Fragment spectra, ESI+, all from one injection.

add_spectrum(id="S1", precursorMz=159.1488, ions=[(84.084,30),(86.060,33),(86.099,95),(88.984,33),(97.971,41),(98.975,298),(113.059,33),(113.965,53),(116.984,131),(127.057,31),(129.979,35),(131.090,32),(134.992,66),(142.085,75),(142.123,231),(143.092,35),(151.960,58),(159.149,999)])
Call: C8H19N2O+; most likely C8H18N2O as [M+H]+. No structure assigned. It comes off at 42 s.

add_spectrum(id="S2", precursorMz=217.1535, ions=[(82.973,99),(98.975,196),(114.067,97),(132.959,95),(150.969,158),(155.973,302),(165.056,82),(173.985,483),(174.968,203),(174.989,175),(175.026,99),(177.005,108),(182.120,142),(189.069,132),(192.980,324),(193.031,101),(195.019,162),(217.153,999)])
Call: The ion is C10H21N2O3+. A better scan would help confirm this. Much of the strong signal is not assigned to this ion. It comes off at 62 s.

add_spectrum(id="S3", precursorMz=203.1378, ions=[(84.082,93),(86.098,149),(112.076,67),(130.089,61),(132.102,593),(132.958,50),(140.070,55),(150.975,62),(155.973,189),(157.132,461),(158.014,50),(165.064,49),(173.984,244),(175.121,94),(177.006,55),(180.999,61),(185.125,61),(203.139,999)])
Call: C9H19N2O3+; most likely C9H18N2O3 as [M+H]+. No structure assigned. It comes off at 75 s.

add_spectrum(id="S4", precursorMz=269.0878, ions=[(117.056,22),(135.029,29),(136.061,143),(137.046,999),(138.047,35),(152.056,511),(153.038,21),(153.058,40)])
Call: [M+H]+ of C10H12N4O5, probably Inosine, O=c1nc[nH]c2c1ncn2C1OC(CO)C(O)C1O. Class: Purine nucleosides. (p = 0.80). It comes off at 67 s.
Chance of each structure for C10H12N4O5 [M+H]+: Inosine, O=c1nc[nH]c2c1ncn2C1OC(CO)C(O)C1O (0.80); Allopurinol riboside, OCC1OC(n2ncc3c(O)ncnc32)C(O)C1O (0.04); other (0.16)
Assigned peaks: 152.056 = C4H10NO5+; 137.046 = C5H5N4O+; 136.061 = C4H10NO4+

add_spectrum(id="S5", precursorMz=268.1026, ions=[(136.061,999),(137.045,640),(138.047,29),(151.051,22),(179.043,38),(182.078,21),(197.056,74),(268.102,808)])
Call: [M+H]+ of C10H13N5O4; best candidate, uncertain: Adenosine, Nc1ncnc2c1ncn2C1OC(CO)C(O)C1O. Class: Purine nucleosides. (p = 0.70). It comes off at 49 s.
Chance of each structure for C10H13N5O4 [M+H]+: Adenosine, Nc1ncnc2c1ncn2C1OC(CO)C(O)C1O (0.70); other (0.30)
Assigned peaks: 197.056 = C8H9N2O4+ loss of C2H5N3; 137.045 = C5H5N4O+; 136.061 = C5H6N5+

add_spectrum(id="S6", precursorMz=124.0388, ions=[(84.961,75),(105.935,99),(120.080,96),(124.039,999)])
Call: Tentative composition C6H6NO2+. It comes off at 57 s.

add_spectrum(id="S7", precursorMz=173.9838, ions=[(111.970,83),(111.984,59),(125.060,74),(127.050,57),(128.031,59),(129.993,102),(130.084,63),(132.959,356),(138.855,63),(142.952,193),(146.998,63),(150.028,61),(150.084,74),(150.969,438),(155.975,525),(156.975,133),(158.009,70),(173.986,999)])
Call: Reads as inorganic or metal-containing ion. A better scan would help confirm this. (p = 0.77). It comes off at 57 s.

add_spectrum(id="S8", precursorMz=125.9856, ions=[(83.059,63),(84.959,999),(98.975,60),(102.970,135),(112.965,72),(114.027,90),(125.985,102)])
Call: Probably not a sample metabolite as such: calcium adduct ion, CaC3H4NO2+. A better scan would help confirm this. (p = 0.84). It comes off at 55 s.

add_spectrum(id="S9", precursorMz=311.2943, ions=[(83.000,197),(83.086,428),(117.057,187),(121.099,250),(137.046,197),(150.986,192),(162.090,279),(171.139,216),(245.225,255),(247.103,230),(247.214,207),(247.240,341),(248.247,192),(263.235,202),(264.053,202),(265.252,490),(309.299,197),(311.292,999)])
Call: A weak lead: FA 18:1 ethyl ester, C20H38O2, [M+H]+. It comes off at 72 s.

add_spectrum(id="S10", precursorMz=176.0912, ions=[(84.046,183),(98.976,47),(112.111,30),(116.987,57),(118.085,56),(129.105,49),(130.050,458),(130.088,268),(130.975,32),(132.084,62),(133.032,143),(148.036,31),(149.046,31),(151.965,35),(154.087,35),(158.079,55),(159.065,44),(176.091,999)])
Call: C7H14NO4+; most likely C7H13NO4 as [M+H]+. No structure assigned. It comes off at 38 s.

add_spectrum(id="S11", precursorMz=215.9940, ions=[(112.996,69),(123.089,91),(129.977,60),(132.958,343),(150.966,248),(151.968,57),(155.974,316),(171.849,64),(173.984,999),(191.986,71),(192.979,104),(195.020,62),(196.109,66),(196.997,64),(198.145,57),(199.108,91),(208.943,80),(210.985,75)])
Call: Reads as inorganic or metal-containing ion. A better scan would help confirm this. (p = 0.76). It comes off at 59 s.

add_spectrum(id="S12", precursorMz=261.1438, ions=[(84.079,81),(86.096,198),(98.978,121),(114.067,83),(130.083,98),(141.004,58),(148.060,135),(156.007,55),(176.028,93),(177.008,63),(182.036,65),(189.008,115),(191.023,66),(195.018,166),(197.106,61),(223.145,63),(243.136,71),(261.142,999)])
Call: The ion is C11H21N2O5+. A better scan would help confirm this. It comes off at 52 s.

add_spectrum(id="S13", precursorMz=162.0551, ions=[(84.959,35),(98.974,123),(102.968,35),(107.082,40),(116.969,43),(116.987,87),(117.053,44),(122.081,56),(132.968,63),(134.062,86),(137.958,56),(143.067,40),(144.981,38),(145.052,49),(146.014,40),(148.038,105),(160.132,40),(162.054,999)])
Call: C9H8NO2+; most likely C9H7NO2 as [M+H]+. No structure assigned. It comes off at 65 s.

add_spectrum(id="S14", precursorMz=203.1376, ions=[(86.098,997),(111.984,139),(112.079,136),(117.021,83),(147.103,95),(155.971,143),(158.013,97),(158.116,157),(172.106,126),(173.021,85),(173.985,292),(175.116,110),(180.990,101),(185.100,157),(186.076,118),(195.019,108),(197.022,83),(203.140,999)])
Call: The ion is C9H19N2O3+. A better scan would help confirm this. It comes off at 53 s.

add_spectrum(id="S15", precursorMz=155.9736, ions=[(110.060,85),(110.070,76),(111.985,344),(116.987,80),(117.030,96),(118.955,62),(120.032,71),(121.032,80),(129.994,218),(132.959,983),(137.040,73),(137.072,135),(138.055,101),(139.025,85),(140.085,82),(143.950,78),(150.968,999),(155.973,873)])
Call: Reads as inorganic or metal-containing ion. (p = 0.80). It comes off at 56 s.

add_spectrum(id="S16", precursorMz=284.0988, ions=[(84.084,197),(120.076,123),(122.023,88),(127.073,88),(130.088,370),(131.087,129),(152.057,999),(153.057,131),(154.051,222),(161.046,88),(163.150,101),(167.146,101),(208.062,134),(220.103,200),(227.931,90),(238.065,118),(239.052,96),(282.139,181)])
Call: Tentative composition C10H14N5O5+. It comes off at 40 s.

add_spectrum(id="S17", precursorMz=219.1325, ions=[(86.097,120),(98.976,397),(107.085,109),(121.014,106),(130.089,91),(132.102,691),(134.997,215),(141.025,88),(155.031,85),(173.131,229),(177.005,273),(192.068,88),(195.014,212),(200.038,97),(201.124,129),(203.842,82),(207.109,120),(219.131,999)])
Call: By mass alone: 132.102 C6H14NO2+, 86.097 C5H12N+. Possible markers: 86.097 (leucine or isoleucine immonium). No confident formula. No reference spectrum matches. It comes off at 76 s.

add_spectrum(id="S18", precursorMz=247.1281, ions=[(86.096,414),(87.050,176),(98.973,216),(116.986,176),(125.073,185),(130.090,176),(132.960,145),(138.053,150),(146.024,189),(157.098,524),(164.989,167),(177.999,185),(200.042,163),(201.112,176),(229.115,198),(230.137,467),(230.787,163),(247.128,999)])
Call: Tentative composition C10H19N2O5+. It comes off at 42 s.

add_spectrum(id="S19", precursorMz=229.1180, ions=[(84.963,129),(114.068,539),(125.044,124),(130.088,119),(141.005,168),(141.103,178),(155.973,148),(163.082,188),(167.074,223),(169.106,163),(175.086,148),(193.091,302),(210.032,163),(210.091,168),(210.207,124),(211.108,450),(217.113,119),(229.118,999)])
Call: Tentative composition C10H17N2O4+. Another ion of the same compound would help confirm this. It comes off at 75 s.

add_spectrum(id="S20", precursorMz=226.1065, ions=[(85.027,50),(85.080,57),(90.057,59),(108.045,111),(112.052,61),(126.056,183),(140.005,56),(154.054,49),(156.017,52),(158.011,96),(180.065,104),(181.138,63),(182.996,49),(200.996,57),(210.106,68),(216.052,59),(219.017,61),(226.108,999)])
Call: C11H16NO4+; most likely C11H15NO4 as [M+H]+. No structure assigned. It comes off at 57 s.

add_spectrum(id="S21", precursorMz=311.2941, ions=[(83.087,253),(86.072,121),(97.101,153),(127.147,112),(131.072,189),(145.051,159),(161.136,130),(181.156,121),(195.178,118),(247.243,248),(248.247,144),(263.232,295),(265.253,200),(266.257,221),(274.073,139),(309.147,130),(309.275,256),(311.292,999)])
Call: Tentative composition C20H39O2+. Much of the strong signal is not assigned to this ion. It comes off at 48 s.

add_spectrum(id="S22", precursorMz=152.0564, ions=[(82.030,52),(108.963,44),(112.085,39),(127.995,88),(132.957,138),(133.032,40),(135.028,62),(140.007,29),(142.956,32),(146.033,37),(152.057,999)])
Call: The ion is C5H6N5O+. A better scan would help confirm this. It comes off at 46 s.

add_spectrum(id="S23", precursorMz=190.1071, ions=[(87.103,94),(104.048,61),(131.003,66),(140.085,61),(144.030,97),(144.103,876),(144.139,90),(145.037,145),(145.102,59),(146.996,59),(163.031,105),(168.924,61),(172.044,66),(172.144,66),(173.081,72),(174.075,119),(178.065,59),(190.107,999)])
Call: The ion is C8H16NO4+. It comes off at 41 s.

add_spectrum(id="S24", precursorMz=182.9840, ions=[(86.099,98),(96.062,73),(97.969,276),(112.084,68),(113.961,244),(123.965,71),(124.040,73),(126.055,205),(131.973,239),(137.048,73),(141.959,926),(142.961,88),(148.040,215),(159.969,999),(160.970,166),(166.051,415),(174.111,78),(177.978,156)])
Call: Reads as inorganic or metal-containing ion. (p = 0.80). It comes off at 61 s.

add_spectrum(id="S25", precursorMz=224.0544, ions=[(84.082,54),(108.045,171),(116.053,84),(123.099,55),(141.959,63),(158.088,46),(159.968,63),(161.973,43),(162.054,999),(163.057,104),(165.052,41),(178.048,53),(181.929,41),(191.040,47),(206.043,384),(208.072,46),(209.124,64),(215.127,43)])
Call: C10H10NO5+; most likely C10H9NO5 as [M+H]+. No structure assigned. (p = 0.83). It comes off at 58 s.
Assigned peaks: 162.054 = C9H8NO2+ loss of CH2O3; 108.045 = C6H6NO+

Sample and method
Species: Mus musculus
MS platform: maXis
Preparation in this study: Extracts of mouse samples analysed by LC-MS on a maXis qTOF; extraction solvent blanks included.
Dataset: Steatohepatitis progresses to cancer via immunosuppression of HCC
Tags: HCC, NAFLD, NASH
